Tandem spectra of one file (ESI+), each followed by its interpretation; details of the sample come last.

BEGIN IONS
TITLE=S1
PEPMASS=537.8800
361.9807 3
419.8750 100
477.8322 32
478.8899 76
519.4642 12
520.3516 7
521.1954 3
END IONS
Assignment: Likely inorganic or metal-containing ion. Retention 835 s.

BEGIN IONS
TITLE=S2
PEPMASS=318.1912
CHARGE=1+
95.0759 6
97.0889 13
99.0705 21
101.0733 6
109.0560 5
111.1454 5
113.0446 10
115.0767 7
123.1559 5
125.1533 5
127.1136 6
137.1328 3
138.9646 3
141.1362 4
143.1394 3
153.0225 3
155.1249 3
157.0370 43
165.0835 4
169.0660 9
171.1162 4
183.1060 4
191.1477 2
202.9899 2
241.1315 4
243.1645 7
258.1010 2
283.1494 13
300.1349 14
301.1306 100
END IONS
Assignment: Ion formula C15H28NO6+; adduct and structure open. This scan alone may not settle the call. Retention 837 s.

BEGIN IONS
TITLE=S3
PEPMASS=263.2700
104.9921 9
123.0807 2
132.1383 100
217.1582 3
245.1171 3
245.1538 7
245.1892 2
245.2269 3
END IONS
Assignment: Tentative composition C14H35N2O2+. Retention 837 s.
Peak assignments: m/z 132.1383 C7H18NO+

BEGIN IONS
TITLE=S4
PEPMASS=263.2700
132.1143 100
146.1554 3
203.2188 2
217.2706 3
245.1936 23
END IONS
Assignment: Tentative composition C14H35N2O2+. This scan alone may not settle the call. Retention 838 s.

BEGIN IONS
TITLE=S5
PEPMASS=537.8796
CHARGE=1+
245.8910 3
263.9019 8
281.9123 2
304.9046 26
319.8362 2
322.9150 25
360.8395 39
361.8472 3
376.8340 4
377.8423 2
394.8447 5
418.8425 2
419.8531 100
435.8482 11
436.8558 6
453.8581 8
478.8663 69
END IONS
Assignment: Likely inorganic or metal-containing ion. Retention 841 s.

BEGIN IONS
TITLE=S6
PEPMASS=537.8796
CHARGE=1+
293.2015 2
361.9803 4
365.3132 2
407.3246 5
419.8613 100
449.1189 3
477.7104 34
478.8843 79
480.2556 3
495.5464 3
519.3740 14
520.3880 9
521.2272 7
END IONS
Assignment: Likely inorganic or metal-containing ion. This scan alone may not settle the call. Retention 842 s.

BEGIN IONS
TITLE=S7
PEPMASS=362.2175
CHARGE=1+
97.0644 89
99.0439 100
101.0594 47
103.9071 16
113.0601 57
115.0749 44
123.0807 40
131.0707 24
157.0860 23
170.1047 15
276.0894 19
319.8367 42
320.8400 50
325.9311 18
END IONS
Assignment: C17H32NO7+; most likely C17H28O7 as [M+NH4]+. No structure assigned. This scan alone may not settle the call. Retention 842 s.
Peak assignments: m/z 97.0644 C6H9O+; m/z 99.0439 C5H7O2+; m/z 101.0594 C5H9O2+; m/z 113.0601 C6H9O2+; m/z 115.0749 C6H11O2+; m/z 123.0807 C8H11O+; m/z 131.0707 C6H11O3+; m/z 157.0860 C8H13O3+

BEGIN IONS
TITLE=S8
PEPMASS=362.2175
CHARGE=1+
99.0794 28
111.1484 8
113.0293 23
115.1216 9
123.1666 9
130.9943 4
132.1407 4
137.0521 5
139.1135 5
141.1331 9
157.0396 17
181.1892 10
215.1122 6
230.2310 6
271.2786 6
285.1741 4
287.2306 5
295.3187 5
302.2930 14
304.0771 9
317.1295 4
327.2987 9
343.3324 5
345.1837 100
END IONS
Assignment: Tentative composition C17H32NO7+. This scan alone may not settle the call. Retention 843 s.

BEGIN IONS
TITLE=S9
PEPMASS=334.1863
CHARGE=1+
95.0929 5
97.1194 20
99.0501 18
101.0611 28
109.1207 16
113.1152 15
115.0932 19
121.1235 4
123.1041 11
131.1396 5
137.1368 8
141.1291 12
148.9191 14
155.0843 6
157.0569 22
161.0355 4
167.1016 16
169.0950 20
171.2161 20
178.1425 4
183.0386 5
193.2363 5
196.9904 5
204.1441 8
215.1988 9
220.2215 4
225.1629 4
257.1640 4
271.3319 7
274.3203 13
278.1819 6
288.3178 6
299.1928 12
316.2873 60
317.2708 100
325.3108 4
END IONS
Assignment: Tentative composition C15H28NO7+. This scan alone may not settle the call. Retention 845 s.

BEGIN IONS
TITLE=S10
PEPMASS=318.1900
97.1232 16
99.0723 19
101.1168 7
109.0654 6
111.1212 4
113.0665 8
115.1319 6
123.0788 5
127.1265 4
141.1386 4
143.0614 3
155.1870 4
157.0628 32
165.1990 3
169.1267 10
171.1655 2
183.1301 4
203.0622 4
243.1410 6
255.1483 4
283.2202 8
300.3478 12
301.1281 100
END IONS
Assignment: Ion formula C15H28NO6+; adduct and structure open. This scan alone may not settle the call. Much of the strong signal is not assigned to this ion. Retention 849 s.

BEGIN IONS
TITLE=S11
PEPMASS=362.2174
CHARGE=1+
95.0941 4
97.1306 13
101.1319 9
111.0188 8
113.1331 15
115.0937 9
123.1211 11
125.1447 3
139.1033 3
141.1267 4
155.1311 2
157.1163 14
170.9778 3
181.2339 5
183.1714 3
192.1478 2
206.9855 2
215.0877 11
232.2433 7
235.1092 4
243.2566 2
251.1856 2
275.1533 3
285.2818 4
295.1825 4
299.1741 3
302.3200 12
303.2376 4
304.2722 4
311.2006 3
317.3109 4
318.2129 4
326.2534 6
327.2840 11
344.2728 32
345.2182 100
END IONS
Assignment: Ion formula C17H32NO7+; adduct and structure open. This scan alone may not settle the call. Retention 853 s.

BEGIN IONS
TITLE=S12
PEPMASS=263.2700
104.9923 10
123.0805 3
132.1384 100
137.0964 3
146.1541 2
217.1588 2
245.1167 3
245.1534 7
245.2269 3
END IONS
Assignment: Tentative composition C14H35N2O2+. Retention 854 s.
Peak assignments: m/z 132.1384 C7H18NO+

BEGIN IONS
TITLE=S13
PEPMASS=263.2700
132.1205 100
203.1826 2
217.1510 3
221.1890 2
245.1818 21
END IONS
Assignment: Tentative composition C14H35N2O2+. This scan alone may not settle the call. Much of the strong signal is not assigned to this ion. Retention 855 s.

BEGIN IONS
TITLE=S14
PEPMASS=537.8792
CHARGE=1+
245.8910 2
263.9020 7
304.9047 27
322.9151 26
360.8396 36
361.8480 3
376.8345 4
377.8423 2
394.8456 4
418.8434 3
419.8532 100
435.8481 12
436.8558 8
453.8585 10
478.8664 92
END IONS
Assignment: Likely inorganic or metal-containing ion. Retention 856 s.

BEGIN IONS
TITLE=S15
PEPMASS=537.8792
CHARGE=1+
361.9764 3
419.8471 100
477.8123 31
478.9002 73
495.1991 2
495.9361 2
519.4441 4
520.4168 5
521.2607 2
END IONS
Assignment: Likely inorganic or metal-containing ion. This scan alone may not settle the call. Retention 857 s.

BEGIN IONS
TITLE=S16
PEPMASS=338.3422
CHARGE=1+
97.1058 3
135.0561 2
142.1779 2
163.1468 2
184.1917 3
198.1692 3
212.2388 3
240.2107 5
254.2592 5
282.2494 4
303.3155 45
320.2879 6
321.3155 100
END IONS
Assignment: Tentative composition C22H44NO+. Retention 857 s.
Peak assignments: m/z 321.3155 C22H41O+

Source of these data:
Instrument: LTQ Velos ETD
Run type: pooled QC
Method: LC-MS/MS lipidomics positive mode
Title: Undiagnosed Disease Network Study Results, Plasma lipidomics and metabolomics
